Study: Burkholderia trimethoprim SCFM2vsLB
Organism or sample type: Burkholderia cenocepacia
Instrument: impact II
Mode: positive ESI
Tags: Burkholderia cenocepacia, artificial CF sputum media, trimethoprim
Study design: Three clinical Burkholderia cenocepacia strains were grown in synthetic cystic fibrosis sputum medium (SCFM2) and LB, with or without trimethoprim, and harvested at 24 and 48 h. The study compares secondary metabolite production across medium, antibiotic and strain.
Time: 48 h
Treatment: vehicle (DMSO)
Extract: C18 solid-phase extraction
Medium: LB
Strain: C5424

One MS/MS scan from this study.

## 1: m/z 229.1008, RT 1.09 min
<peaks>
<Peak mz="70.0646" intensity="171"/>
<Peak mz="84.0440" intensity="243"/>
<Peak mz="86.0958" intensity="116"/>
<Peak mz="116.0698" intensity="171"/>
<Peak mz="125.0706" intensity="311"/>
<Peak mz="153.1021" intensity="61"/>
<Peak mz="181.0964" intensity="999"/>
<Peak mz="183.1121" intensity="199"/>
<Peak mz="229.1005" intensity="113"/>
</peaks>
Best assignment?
Likely formula C10H16N2O2S ([M+H]+, ion C10H17N2O2S+).
Ranked candidates for C10H16N2O2S [M+H]+: 34% cyclo(methionylpropyl), CSCCC1NC(=O)C2CCCN2C1=O; 66% not listed
Annotated peaks: 70.0646 C4H8N+; 84.0440 C4H6NO+; 86.0958 C5H12N+; 116.0698 C5H10NO2+; 125.0706 C6H9N2O+; 153.1021 C8H13N2O+; 181.0964 C9H13N2O2+; 183.1121 C9H15N2O2+; 229.1005 precursor
